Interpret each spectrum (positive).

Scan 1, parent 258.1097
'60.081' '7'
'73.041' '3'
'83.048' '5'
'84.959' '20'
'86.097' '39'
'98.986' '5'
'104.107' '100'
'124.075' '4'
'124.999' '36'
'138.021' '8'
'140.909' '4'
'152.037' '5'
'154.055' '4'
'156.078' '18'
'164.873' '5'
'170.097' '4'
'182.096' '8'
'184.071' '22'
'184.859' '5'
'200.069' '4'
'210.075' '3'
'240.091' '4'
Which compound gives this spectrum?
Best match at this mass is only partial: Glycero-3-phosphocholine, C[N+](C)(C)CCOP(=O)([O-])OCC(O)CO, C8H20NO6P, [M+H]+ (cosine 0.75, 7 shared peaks). Candidate ion formulas, none certain: C8H21NO6P+ (score 0.43, explains 47%). Fragments with one fitting formula: 104.107 C5H14NO+, 86.097 C5H12N+, 60.081 C3H10N+. Possible markers: 104.107 (choline).

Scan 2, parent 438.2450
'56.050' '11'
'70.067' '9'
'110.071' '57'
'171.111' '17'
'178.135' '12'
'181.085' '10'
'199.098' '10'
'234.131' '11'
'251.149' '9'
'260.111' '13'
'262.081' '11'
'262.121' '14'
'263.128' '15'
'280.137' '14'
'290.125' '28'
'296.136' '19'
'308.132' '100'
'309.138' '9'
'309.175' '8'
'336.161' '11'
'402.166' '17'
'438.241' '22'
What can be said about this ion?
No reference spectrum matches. No confident formula. Fragments with one fitting formula: 110.071 C5H8N3+. Possible markers: 110.071 (histidine immonium).

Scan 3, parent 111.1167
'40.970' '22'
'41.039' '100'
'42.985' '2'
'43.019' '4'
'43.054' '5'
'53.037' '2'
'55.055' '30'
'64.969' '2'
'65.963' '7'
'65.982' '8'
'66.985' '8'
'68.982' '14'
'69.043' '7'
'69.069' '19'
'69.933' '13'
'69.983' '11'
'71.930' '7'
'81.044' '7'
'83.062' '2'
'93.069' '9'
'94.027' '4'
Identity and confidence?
Ion formula probably C8H15+. The call may need more than this one scan. Confidence 0.84.
Annotated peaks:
  41.039: C3H5+
  43.054: C3H7+
  55.055: C4H7+
  69.069: C5H9+

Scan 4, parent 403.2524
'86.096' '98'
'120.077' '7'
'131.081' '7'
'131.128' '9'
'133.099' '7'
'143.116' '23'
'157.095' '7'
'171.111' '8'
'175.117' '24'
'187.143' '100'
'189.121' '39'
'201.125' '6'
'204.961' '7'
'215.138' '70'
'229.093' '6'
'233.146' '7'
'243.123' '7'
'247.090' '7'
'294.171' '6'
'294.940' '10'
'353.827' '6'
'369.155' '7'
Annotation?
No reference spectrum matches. No confident formula. Fragments with one fitting formula: 131.128 C5H15N4+, 131.081 C5H11N2O2+, 86.096 C5H12N+. Possible markers: 86.096 (leucine or isoleucine immonium).

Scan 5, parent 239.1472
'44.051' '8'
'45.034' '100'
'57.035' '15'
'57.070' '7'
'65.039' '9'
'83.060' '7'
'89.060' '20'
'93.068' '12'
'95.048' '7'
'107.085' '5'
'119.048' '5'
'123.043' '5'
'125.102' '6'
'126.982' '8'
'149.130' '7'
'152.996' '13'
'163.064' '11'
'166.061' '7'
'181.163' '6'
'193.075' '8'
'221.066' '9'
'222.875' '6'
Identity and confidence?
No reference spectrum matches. No confident formula. Fragments with one fitting formula: 107.085 C8H11+, 83.060 C4H7N2+, 57.070 C4H9+.

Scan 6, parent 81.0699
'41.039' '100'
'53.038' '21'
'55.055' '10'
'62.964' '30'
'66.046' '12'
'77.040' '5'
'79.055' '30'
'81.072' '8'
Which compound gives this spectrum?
Possibly a dimer of the ion at 41.039. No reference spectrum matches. No confident formula. Mass differences fit C2H4 to 53.038. Fragments with one fitting formula: 55.055 C4H7+, 41.039 C3H5+.

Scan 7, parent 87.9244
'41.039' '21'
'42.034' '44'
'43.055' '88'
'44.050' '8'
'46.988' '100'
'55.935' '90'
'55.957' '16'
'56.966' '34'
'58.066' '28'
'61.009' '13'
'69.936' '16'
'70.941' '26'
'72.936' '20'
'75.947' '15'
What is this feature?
Likely inorganic or metal-containing ion. Confidence 0.80.

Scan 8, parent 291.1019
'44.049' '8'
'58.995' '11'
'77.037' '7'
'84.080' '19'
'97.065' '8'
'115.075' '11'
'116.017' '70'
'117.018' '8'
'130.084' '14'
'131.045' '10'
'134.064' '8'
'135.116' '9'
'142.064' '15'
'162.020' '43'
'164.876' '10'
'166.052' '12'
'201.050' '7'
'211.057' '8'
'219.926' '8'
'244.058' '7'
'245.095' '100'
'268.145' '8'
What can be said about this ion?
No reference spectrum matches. No confident formula. Mass differences fit CH2O2 to 245.095. Fragments with one fitting formula: 135.116 C10H15+, 115.075 C6H11O2+, 97.065 C6H9O+, 44.049 C2H6N+.

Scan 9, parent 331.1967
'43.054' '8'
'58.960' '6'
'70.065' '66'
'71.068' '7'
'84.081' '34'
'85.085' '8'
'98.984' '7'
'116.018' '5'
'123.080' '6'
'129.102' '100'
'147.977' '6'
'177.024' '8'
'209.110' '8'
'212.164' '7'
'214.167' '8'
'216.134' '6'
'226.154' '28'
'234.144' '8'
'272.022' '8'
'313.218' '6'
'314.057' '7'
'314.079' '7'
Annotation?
Ion C14H27N4O5+, likely [M+H]+ of C14H26N4O5; structure open. Confidence 0.81.
Ranked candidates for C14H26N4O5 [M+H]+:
  0.30 Pro-Lys-Ser, NCCCCC(NC(=O)C1CCCN1)C(=O)NC(CO)C(=O)O
  0.11 prolylseryllysine, NCCCCC(NC(=O)C(CO)NC(=O)C1CCCN1)C(=O)O
  0.08 Lys-Pro-Ser, NCCCCC(N)C(=O)N1CCCC1C(=O)NC(CO)C(=O)O
  0.51 not listed
Annotated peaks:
  43.054: C3H7+
  70.065: C4H8N+
  84.081: C5H10N+
  123.080: C8H11O+
  129.102: C6H13N2O+
  212.164: C12H22NO2+
  216.134: C9H18N3O3+
  226.154: C11H20N3O2+
  234.144: C9H20N3O4+

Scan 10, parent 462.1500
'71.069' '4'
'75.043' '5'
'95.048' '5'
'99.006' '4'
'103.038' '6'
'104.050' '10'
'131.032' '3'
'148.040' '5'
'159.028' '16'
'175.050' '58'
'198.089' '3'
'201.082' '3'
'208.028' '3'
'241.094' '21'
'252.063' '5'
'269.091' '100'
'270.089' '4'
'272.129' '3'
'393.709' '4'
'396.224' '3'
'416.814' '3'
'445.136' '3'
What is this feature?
Ion C21H24N3O9+, likely [M+NH4]+ of C21H20N2O9; structure open. Confidence 0.75.
Ranked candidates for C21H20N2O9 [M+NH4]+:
  0.46 O=C1NC(=O)C(c2ccccc2)(c2ccc(OC3OC(C(=O)O)C(O)C(O)C3O)cc2)N1
  0.07 O=C(O)C1OC(ON2C(=O)NC(c3ccccc3)(c3ccccc3)C2=O)C(O)C(O)C1O
  0.47 not listed
Annotated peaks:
  148.040: C8H6NO2+
  159.028: C6H7O5+
  175.050: C9H7N2O2+
  241.094: C11H15NO5+•
  269.091: C15H13N2O3+

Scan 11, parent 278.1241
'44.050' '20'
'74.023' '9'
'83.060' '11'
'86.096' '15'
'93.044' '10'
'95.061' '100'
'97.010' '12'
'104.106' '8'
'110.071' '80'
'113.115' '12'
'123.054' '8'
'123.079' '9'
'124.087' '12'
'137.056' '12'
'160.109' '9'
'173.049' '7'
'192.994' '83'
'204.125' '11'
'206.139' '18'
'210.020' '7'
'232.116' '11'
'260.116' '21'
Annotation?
Ion formula probably C12H16N5O3+. Confidence 0.57.
Annotated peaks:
  44.050: C2H6N+
  74.023: C2H4NO2+
  83.060: C4H7N2+
  86.096: C5H12N+
  93.044: C5H5N2+
  95.061: C5H7N2+
  110.071: C5H8N3+
  124.087: C6H10N3+
  206.139: C10H16N5+

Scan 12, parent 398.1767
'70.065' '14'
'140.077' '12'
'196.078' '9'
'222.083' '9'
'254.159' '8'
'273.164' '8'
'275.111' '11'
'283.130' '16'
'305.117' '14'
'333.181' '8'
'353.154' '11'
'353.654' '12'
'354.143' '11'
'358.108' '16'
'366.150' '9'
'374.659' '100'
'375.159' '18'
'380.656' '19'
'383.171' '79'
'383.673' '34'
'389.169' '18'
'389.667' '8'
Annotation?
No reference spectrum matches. No confident formula. Fragments with one fitting formula: 70.065 C4H8N+.

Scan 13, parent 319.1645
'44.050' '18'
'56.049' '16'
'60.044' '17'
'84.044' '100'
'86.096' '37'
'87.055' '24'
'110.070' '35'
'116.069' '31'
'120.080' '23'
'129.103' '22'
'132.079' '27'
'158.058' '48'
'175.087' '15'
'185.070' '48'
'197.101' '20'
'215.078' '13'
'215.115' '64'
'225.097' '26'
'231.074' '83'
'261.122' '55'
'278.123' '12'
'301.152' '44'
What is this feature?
Ion formula probably C17H23N2O4+. Confidence 0.68.
Annotated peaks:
  44.050: C2H6N+
  56.049: C3H6N+
  60.044: C2H6NO+
  84.044: C4H6NO+
  86.096: C5H12N+
  87.055: C3H7N2O+
  120.080: C8H10N+
  129.103: C6H13N2O+
  175.087: C10H11N2O+
  185.070: C11H9N2O+
  261.122: C14H17N2O3+

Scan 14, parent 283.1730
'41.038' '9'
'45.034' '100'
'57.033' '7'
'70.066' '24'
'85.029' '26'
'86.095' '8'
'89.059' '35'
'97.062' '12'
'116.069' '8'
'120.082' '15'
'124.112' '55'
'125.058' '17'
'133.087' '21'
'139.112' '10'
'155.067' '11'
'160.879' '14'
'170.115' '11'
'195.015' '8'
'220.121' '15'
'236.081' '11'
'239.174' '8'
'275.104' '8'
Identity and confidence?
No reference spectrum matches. No confident formula. Fragments with one fitting formula: 139.112 C9H15O+, 124.112 C8H14N+, 89.059 C4H9O2+, 85.029 C4H5O2+, 57.033 C3H5O+, 41.038 C3H5+. Possible markers: 89.059 (polyethylene glycol unit).

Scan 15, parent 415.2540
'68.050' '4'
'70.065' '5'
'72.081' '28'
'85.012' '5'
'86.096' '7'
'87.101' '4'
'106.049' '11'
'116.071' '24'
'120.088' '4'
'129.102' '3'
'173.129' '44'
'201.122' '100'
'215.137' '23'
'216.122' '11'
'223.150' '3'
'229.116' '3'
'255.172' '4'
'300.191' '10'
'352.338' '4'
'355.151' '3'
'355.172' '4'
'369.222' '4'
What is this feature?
Ion C19H35N4O6+, likely [M+H]+ of C19H34N4O6; structure open.

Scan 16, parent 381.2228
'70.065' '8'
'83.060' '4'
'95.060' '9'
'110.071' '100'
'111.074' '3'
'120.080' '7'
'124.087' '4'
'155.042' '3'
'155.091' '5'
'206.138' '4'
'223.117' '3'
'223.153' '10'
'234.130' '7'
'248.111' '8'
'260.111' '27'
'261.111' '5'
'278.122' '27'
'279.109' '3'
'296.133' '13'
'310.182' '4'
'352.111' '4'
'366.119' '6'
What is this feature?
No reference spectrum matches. No confident formula. Fragments with one fitting formula: 120.080 C8H10N+, 110.071 C5H8N3+, 95.060 C5H7N2+, 70.065 C4H8N+. Possible markers: 110.071 (histidine immonium).

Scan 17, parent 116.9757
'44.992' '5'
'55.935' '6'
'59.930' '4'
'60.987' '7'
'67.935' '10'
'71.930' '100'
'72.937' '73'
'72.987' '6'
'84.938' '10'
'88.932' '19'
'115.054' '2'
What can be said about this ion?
Likely inorganic or metal-containing ion. Confidence 0.80.

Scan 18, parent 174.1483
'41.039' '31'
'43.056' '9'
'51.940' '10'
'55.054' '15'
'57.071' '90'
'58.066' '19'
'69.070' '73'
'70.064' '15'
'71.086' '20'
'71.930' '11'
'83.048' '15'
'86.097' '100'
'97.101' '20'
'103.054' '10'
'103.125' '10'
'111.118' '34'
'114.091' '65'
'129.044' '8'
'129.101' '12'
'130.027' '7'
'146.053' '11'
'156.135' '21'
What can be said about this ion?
Ion formula probably C9H20NO2+. The call may need more than this one scan. Confidence 0.66.
Annotated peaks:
  41.039: C3H5+
  55.054: C4H7+
  57.071: C4H9+
  58.066: C3H8N+
  69.070: C5H9+
  71.086: C5H11+
  97.101: C7H13+
  114.091: C6H12NO+

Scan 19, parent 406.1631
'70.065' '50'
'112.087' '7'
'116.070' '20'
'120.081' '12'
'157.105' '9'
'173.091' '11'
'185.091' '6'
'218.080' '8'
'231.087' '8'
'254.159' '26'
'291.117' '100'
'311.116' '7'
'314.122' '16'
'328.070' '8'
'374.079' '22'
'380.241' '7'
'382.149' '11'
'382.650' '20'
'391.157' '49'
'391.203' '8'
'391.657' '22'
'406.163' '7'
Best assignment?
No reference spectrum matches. No confident formula. Fragments with one fitting formula: 120.081 C8H10N+, 116.070 C5H10NO2+, 112.087 C5H10N3+, 70.065 C4H8N+. Possible markers: 70.065 (proline immonium).

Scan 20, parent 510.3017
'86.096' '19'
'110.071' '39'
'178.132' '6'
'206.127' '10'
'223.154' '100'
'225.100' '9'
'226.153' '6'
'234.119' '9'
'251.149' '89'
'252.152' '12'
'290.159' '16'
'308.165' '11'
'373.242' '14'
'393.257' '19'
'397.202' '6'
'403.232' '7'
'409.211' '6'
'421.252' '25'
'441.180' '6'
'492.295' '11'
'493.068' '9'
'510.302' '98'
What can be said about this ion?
[M+H]+ of C23H39N7O6; a weak lead is CC(C)CC(NC(=O)CNC(=O)C(CC(C)C)NC(=O)C(N)Cc1cnc[nH]1)C(=O)NC(C)C(=O)O or something close to it. Likely class: Polypeptides. Confidence 0.52.
Ranked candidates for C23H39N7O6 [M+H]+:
  0.32 CC(C)CC(NC(=O)CNC(=O)C(CC(C)C)NC(=O)C(N)Cc1cnc[nH]1)C(=O)NC(C)C(=O)O
  0.03 CCC(C)C(NC(=O)C(N)Cc1cnc[nH]1)C(=O)NCC(=O)NC(CC(C)C)C(=O)NC(C)C(=O)O (in silico)
  0.65 not listed
Annotated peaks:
  86.096: C5H12N+
  110.071: C5H8N3+
  223.154: C10H23O5+
  234.119: C7H16N5O4+
  251.149: C11H23O6+
  290.159: C13H24NO6+
  373.242: C15H31N7O4+•
  403.232: C21H31N4O4+
  510.302: C23H40N7O6+ precursor

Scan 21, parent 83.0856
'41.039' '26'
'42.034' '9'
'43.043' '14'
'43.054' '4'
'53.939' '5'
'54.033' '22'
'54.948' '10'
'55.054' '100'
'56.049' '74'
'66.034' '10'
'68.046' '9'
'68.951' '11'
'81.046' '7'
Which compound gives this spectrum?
Ion formula probably C6H11+. The call may need more than this one scan.

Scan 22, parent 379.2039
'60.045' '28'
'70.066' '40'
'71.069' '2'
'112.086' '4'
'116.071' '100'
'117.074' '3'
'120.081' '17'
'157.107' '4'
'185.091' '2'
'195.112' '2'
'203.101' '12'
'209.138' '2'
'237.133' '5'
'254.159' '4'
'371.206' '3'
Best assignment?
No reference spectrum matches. No confident formula. Fragments with one fitting formula: 120.081 C8H10N+, 116.071 C5H10NO2+, 70.066 C4H8N+, 60.045 C2H6NO+. Possible markers: 120.081 (phenylalanine immonium), 70.066 (proline immonium).

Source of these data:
Species: Homo sapiens
Instrument: 6545 Q-TOF LC/MS
Study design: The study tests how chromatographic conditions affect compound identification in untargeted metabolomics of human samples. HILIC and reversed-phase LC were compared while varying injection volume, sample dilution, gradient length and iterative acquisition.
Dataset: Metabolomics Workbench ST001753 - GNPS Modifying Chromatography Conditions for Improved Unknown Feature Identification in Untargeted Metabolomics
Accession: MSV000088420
